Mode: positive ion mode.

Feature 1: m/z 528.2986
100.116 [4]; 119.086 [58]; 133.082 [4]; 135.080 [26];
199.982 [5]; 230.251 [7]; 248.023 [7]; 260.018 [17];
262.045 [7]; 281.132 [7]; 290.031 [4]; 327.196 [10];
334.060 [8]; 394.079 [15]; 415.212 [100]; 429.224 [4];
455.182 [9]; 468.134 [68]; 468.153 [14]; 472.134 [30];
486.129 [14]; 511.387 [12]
Ion formula probably C27H46NO7S+. This spectrum alone may not be enough to confirm it. (p = 0.52). Elutes at 0.8 min.
Annotated peaks: 119.086 = C9H11+; 135.080 = C9H11O+; 248.023 = C8H10NO6S+; 281.132 = C22H17+; 415.212 = C21H35O6S+

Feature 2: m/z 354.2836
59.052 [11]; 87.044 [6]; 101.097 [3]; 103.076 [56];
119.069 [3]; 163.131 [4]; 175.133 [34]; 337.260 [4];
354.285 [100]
[M+NH4]+ of C17H36O6; best candidate, uncertain: CCCCOCCOCCOCOCCOCCOCCCC. Class: Organooxygen compounds. (p = 0.62). Elutes at 0.8 min.
Ranked candidates for C17H36O6 [M+NH4]+: CCCCOCCOCCOCOCCOCCOCCCC: 0.62; something else: 0.38
Annotated peaks: 87.044 = C4H7O2+; 101.097 = C6H13O+; 103.076 = C5H11O2+; 175.133 = C9H19O3+; 337.260 = C17H37O6+ (NH3 lost); 354.285 = C17H40NO6+ (precursor)

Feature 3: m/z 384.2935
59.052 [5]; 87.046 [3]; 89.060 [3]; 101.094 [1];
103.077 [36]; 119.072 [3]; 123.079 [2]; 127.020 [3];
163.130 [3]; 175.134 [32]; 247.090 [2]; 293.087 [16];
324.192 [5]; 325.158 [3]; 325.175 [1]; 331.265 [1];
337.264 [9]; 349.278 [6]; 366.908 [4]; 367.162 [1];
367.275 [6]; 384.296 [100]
By mass alone: 103.077 C5H11O2+, 89.060 C4H9O2+. Elutes at 0.8 min.

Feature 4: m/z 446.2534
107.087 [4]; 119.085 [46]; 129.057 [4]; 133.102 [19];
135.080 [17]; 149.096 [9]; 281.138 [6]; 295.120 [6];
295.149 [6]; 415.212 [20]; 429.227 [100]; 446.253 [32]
Precursor loses NH3 to 429.227, CH5N to 415.212. Candidate ion formulas, none certain: C25H36NO6+, score 0.78. Top candidate: [M+NH4]+ of C25H32O6. If C25H36NO6+: fragment formulas: 429.227 C25H33O6+, 415.212 C24H31O6+, 295.120 C15H19O6+, 281.138 C15H21O5+, 149.096 C10H13O+, 135.080 C9H11O+, 133.102 C10H13+, 119.085 C9H11+. Elutes at 0.9 min.

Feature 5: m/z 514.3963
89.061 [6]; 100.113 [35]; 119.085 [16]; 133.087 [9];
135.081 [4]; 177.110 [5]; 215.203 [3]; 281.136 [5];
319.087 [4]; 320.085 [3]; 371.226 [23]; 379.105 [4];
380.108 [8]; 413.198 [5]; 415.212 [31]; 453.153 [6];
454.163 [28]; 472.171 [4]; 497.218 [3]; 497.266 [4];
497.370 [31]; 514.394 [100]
Ion formula probably C25H56NO9+. (p = 0.81). Elutes at 0.9 min.
Annotated peaks: 89.061 = C4H9O2+; 119.085 = C9H11+; 133.087 = C6H13O3+; 135.081 = C9H11O+; 215.203 = C13H27O2+; 371.226 = C16H35O9+; 497.370 = C25H53O9+ (NH3 lost); 514.394 = C25H56NO9+ (precursor)

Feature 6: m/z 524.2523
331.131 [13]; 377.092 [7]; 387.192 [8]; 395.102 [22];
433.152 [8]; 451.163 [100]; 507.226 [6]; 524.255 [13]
Unassigned. Elutes at 0.9 min.

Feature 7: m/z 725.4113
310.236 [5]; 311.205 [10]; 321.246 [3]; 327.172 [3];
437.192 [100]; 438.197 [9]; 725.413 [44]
No confident match or formula. Elutes at 0.9 min.

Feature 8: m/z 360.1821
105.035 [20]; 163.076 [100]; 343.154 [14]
[M+NH4]+ of C20H22O5; a weak lead is Di(propylene glycol) dibenzoate, CC(COCC(C)OC(=O)c1ccccc1)OC(=O)c1ccccc1 or something close to it. (p = 0.58). Elutes at 0.9 min.
Ranked candidates for C20H22O5 [M+NH4]+: Di(propylene glycol) dibenzoate, CC(COCC(C)OC(=O)c1ccccc1)OC(=O)c1ccccc1: 0.40; 3-(3-benzoyloxypropoxy)propyl benzoate, O=C(OCCCOCCCOC(=O)c1ccccc1)c1ccccc1: 0.08; 2-(2-benzoyloxypropoxy)propyl benzoate, CC(COC(=O)c1ccccc1)OCC(C)OC(=O)c1ccccc1: 0.04; 2-(1-benzoyloxypropan-2-yloxy)propyl benzoate, CC(COC(=O)c1ccccc1)OC(C)COC(=O)c1ccccc1: 0.03; something else: 0.45
Annotated peaks: 105.035 = C7H5O+; 163.076 = C10H11O2+; 343.154 = C20H23O5+ (NH3 lost)

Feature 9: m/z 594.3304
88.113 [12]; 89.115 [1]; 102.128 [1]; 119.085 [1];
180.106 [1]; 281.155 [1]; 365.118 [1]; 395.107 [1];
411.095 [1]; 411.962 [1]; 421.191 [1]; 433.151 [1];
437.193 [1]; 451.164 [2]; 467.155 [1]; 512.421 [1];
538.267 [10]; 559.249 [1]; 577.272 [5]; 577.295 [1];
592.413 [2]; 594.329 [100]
Precursor loses C4H8 to 538.267. By mass alone: 102.128 C6H16N+, 88.113 C5H14N+. Elutes at 1.0 min.

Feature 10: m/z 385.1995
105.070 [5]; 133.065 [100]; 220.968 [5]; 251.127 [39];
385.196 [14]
Likely formula C23H28O5 ([M+H]+, ion C23H29O5+). (p = 0.86). Elutes at 1.0 min.
Annotated peaks: 105.070 = C8H9+; 133.065 = C9H9O+; 251.127 = C14H19O4+

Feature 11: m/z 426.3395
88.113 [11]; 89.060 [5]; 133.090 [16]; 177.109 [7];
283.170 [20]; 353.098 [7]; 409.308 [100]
Composition C21H48NO7+; not identified further. Elutes at 1.0 min.

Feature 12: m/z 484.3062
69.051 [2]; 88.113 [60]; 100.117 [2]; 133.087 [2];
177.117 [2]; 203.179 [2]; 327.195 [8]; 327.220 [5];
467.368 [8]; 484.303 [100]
By mass alone: 88.113 C5H14N+. Candidate ion formulas, none certain: C29H42NO5+, score 0.26. Elutes at 1.0 min.

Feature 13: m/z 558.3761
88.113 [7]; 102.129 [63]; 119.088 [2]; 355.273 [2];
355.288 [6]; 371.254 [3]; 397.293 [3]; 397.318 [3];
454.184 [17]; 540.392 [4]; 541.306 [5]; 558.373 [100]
By mass alone: 102.129 C6H16N+, 88.113 C5H14N+. Elutes at 1.0 min.

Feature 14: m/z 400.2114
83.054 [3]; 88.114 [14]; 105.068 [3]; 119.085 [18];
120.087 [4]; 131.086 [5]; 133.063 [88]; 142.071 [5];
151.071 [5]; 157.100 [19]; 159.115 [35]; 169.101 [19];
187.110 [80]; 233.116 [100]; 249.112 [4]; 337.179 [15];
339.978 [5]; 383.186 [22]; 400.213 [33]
Ion formula probably C23H30NO5+. This scan alone may not settle the call. Elutes at 1.1 min.

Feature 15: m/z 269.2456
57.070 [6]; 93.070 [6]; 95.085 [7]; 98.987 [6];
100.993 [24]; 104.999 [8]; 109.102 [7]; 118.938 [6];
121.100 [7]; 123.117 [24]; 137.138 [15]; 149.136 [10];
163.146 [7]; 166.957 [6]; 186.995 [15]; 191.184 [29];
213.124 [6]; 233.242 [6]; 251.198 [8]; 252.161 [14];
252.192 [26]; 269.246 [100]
By mass alone: 123.117 C9H15+, 57.070 C4H9+. Elutes at 1.1 min.

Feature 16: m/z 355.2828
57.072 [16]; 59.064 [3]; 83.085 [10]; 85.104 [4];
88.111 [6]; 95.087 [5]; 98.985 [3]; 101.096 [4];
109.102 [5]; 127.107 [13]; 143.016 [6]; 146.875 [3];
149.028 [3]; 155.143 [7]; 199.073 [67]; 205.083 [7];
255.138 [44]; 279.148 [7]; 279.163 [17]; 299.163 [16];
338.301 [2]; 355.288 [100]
By mass alone: 109.102 C8H13+, 95.087 C7H11+, 88.111 C5H14N+, 83.085 C6H11+. Elutes at 1.2 min.

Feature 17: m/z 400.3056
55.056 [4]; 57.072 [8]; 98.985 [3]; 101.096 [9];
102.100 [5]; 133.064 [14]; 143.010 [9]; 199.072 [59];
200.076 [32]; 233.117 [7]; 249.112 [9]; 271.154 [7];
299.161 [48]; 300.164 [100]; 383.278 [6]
Composition C22H42NO5+; not identified further. This scan alone may not settle the call. Elutes at 1.2 min.

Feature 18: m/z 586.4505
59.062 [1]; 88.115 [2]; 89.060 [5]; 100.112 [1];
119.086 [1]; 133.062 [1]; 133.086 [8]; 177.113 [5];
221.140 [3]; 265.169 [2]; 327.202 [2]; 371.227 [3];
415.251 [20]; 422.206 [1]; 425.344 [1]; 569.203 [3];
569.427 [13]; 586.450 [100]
[M+NH4]+ of C29H60O10; a weak lead is CCCCCCCCCCCOCCOCCOCCOCCOCCOCCOCCOCCOCCO or something close to it. Class: Organooxygen compounds. (p = 0.50). Elutes at 1.2 min.
Ranked candidates for C29H60O10 [M+NH4]+: CCCCCCCCCCCOCCOCCOCCOCCOCCOCCOCCOCCOCCO: 0.24; CCCCCCCCCC(C)OCCOCCOCCOCCOCCOCCOCCOCCOCCO (in silico): 0.05; something else: 0.71
Annotated peaks: 89.060 = C4H9O2+; 133.086 = C6H13O3+; 177.113 = C8H17O4+; 221.140 = C10H21O5+; 327.202 = C14H31O8+; 371.227 = C16H35O9+; 415.251 = C18H39O10+; 569.427 = C29H61O10+ (NH3 lost); 586.450 = C29H64NO10+ (precursor)

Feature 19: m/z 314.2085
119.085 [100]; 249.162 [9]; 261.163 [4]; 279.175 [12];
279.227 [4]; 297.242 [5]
Likely formula C20H24O2 ([M+NH4]+, ion C20H28NO2+). (p = 0.79). Elutes at 1.3 min.
Annotated peaks: 119.085 = C9H11+; 249.162 = C19H21+ (CH7NO2 lost); 279.175 = C20H23O+ (H2O + NH3 lost)

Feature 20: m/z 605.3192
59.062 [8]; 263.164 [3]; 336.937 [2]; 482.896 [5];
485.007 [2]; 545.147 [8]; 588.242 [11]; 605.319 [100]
Ion formula probably C35H45N2O7+. This ion alone may not settle the call. Elutes at 1.3 min.

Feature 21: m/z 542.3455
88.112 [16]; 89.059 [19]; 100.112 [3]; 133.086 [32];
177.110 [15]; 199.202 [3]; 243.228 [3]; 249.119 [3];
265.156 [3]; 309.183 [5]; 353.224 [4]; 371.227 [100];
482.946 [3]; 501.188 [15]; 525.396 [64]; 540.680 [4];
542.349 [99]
By mass alone: 89.059 C4H9O2+, 88.112 C5H14N+. Elutes at 1.4 min.

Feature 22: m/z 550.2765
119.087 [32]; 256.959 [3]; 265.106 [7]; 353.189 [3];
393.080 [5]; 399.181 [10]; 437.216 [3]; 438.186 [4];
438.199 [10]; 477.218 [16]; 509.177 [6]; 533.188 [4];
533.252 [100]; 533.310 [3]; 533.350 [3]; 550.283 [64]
Ion formula probably C32H40NO7+. (p = 0.58). Elutes at 1.4 min.
Annotated peaks: 119.087 = C9H11+; 265.106 = C14H17O5+; 399.181 = C23H27O6+; 533.252 = C32H37O7+ (NH3 lost); 550.283 = C32H40NO7+ (precursor)

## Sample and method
Organism or sample type: Homo sapiens
Material: vitreous body
Method: positive mode
Clinical group: epiretinal membrane
Dataset: Metabolomics Workbench ST000699 - GNPS - Human vitreous amino acid & lipid analysis
Keywords: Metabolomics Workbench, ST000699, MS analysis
